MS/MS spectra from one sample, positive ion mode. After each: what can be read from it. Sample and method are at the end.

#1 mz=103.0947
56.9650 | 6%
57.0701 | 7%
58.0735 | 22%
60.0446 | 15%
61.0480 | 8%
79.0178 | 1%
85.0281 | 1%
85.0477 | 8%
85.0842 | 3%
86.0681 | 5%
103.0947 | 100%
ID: Ion formula C5H12NO+; adduct and structure open. The selected precursor is its M+1 isotope peak. Observed at 0.7 min.

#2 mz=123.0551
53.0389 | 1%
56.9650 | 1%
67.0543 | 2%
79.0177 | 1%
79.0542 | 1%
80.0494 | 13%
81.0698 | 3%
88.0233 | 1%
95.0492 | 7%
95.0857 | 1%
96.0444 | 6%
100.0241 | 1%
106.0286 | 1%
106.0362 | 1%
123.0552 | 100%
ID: [M+H]+ of C6H6N2O, probably Nicotinamide, NC(=O)c1cccnc1. Class: Pyridines and derivatives. Observed at 1.2 min.
Fragment ions: 123.0552 C6H7N2O+ (precursor) | 106.0286 C6H4NO+ (loss of NH3) | 96.0444 C5H6NO+ (loss of HCN) | 80.0494 C5H6N+ (loss of HNCO) | 79.0177 C5H3O+ (loss of CH4N2) | 67.0543 C5H7+ (loss of CN2O) | 53.0389 C4H5+ (loss of C2H2N2O)
Candidates for C6H6N2O [M+H]+, with the chance of each: Nicotinamide, NC(=O)c1cccnc1: 0.82 | not listed: 0.18

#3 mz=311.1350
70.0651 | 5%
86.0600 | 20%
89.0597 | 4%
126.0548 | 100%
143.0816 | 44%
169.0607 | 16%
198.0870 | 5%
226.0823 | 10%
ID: Likely formula C13H18N4O5 ([M+H]+, ion C13H19N4O5+). Observed at 0.8 min.
Fragment ions: 226.0823 C9H12N3O4+ (loss of C4H7NO) | 198.0870 C8H12N3O3+ | 169.0607 C7H9N2O3+ | 143.0816 C6H11N2O2+ | 126.0548 C6H8NO2+ | 89.0597 C4H9O2+ | 86.0600 C4H8NO+ | 70.0651 C4H8N+

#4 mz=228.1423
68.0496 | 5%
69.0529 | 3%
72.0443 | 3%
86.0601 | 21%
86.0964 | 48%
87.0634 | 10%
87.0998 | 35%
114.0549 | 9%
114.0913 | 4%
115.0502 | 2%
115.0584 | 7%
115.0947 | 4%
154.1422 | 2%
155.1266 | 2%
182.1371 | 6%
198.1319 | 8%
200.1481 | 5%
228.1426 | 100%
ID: Tentatively cyclo(L-Leu-L-4-Hyp), CC(C)CC1NC(=O)C2CC(O)CN2C1=O or a related isomer (C11H18N2O3, [M+H]+). Class: Carboxylic acids and derivatives. The selected precursor is its M+1 isotope peak. Observed at 0.8 min.

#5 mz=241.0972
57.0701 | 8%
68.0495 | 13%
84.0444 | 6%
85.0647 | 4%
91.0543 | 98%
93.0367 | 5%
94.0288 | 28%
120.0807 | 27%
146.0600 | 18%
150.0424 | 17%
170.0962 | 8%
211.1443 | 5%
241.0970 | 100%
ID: Likely formula C14H12N2O2 ([M+H]+, ion C14H13N2O2+). Observed at 1.1 min.
Fragment ions: 241.0970 C14H13N2O2+ (precursor) | 170.0962 C12H12N+ (loss of C2HNO2) | 150.0424 C7H6N2O2+• | 146.0600 C9H8NO+ (loss of C5H5NO) | 120.0807 C8H10N+ | 94.0288 C5H4NO+ | 91.0543 C7H7+ | 84.0444 C4H6NO+ | 68.0495 C4H6N+
Candidates for C14H12N2O2 [M+H]+, with the chance of each: 3-benzyl-2,3-dihydropyrrolo[1,2-a]pyrazine-1,4-dione, O=C1NC(Cc2ccccc2)C(=O)n2cccc21 (in silico): 0.11 | not listed: 0.89

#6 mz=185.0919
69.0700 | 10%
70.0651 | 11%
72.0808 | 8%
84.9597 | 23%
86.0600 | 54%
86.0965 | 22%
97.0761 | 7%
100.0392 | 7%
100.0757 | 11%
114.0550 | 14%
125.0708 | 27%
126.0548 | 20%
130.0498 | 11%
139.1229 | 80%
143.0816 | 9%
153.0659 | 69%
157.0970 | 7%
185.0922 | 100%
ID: Ion formula C8H13N2O3+; adduct and structure open. Observed at 0.4 min.
Fragment ions: 185.0922 C8H13N2O3+ (precursor) | 157.0970 C7H13N2O2+ (loss of CO) | 153.0659 C7H9N2O2+ (loss of CH4O) | 143.0816 C6H11N2O2+ (loss of C2H2O) | 130.0498 C5H8NO3+ (loss of C3H5N) | 126.0548 C6H8NO2+ (loss of C2H5NO) | 125.0708 C6H9N2O+ (loss of C2H4O2) | 114.0550 C5H8NO2+ (loss of C3H5NO) | 100.0757 C5H10NO+ (loss of C3H3NO2) | 100.0392 C4H6NO2+ (loss of C4H7NO) | 97.0761 C5H9N2+ (loss of C3H4O3) | 86.0965 C5H12N+ (loss of C3HNO3) | 86.0600 C4H8NO+ (loss of C4H5NO2) | 72.0808 C4H10N+ | 70.0651 C4H8N+ | 69.0700 C5H9+
Candidates for C8H12N2O3 [M+H]+, with the chance of each: S,R,R-cyclo(Ala, OHPro), CC1N=C(O)C2CC(O)CN2C1=O: 0.11 | not listed: 0.89

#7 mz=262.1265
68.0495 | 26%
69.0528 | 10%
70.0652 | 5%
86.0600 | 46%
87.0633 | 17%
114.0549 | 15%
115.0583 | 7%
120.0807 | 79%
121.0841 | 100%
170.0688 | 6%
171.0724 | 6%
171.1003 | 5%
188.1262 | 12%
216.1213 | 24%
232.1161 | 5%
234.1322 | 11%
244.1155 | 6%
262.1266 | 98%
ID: Tentative composition C14H17N2O3+. The selected precursor is its M+1 isotope peak. Observed at 1.1 min.

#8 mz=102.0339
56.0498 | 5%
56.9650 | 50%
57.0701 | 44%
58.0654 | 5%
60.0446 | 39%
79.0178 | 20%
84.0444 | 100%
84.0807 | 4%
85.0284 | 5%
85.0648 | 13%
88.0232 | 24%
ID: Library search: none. No formula scored well. Observed at 0.9 min.

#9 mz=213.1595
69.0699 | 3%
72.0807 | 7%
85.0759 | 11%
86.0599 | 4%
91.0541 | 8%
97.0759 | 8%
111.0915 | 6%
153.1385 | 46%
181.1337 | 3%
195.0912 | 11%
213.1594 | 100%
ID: Likely formula C11H20N2O2 ([M+H]+, ion C11H21N2O2+). Class: Carboxylic acids and derivatives. Observed at 0.3 min.
Fragment ions: 213.1594 C11H21N2O2+ (precursor) | 181.1337 C10H17N2O+ (loss of CH4O) | 153.1385 C9H17N2+ (loss of C2H4O2) | 111.0915 C6H11N2+ | 97.0759 C5H9N2+ | 91.0541 C7H7+ | 86.0599 C4H8NO+ | 85.0759 C4H9N2+ | 72.0807 C4H10N+ | 69.0699 C5H9+
Candidates for C11H20N2O2 [M+H]+, with the chance of each: COC(=O)C(CC(C)C)NC1=NCCC1: 0.29 | methyl 2-(2-iminopyrrolidin-1-yl)-4-methylpentanoate, COC(=O)C(CC(C)C)N1CCCC1=N: 0.06 | not listed: 0.65

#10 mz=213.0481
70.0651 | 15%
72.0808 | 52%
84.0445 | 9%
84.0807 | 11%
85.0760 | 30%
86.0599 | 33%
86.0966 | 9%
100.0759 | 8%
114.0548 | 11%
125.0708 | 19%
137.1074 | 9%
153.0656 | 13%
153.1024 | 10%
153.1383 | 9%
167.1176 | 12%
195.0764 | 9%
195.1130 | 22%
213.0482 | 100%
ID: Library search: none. No formula scored well. By mass alone: 114.0548 C5H8NO2+, 86.0599 C4H8NO+, 85.0760 C4H9N2+, 84.0445 C4H6NO+. Possible markers: 84.0445 (glutamate or glutamine fragment). Observed at 0.4 min.

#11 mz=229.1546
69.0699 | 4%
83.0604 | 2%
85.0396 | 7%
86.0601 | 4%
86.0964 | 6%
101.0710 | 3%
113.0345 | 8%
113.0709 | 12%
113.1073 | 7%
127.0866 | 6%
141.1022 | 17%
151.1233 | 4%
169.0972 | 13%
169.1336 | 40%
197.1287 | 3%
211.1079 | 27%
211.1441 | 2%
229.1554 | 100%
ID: Likely formula C11H20N2O3 ([M+H]+, ion C11H21N2O3+). Observed at 0.8 min.
Fragment ions: 229.1554 C11H21N2O3+ (precursor) | 211.1441 C11H19N2O2+ (loss of H2O) | 197.1287 C10H17N2O2+ (loss of CH4O) | 169.1336 C9H17N2O+ (loss of C2H4O2) | 169.0972 C8H13N2O2+ (loss of C3H8O) | 151.1233 C9H15N2+ (loss of C2H6O3) | 141.1022 C7H13N2O+ (loss of C4H8O2) | 127.0866 C6H11N2O+ | 113.1073 C6H13N2+ | 113.0709 C5H9N2O+ | 113.0345 C4H5N2O2+ | 101.0710 C4H9N2O+ | 86.0964 C5H12N+ | 86.0601 C4H8NO+ | 85.0396 C3H5N2O+ | 83.0604 C4H7N2+ | 69.0699 C5H9+

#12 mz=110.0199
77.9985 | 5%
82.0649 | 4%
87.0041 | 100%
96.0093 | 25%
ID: Likely magnesium adduct ion: MgC2H4N3O+. Observed at 0.9 min.

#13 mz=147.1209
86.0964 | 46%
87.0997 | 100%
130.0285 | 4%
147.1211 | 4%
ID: Ion formula C7H16NO2+; adduct and structure open. The selected precursor is its M+1 isotope peak. Observed at 0.7 min.

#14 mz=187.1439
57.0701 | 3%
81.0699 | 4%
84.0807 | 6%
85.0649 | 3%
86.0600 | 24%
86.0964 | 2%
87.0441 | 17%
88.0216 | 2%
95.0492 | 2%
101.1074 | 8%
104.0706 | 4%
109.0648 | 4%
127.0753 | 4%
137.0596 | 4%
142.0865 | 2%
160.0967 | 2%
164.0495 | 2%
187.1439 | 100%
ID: Tentative composition C9H19N2O2+. Observed at 0.5 min.
Fragment ions: 187.1439 C9H19N2O2+ (precursor) | 142.0865 C7H12NO2+ (loss of C2H7N) | 127.0753 C7H11O2+ (loss of C2H8N2) | 109.0648 C7H9O+ (loss of C2H10N2O) | 104.0706 C4H10NO2+ (loss of C5H9N) | 101.1074 C5H13N2+ (loss of C4H6O2) | 95.0492 C6H7O+ (loss of C3H12N2O) | 87.0441 C4H7O2+ | 86.0964 C5H12N+ | 86.0600 C4H8NO+ | 85.0649 C5H9O+ | 84.0807 C5H10N+ | 81.0699 C6H9+ | 57.0701 C4H9+

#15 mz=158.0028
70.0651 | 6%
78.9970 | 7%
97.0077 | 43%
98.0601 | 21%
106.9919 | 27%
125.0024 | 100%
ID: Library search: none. No formula scored well. Observed at 1.1 min.

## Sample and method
Source: Labrenzia alba
MS platform: Q Exactive Plus
Preparation in this study: Bacterial cultures extracted with ethyl acetate; Q Exactive Plus, electrospray positive mode.
Extract: ethyl acetate
Method: Q Exactive Plus, positive ESI
Material: bacterial culture extract from marine coral isolate
Data set: 18 Bacterial Strains 03092020
Accession: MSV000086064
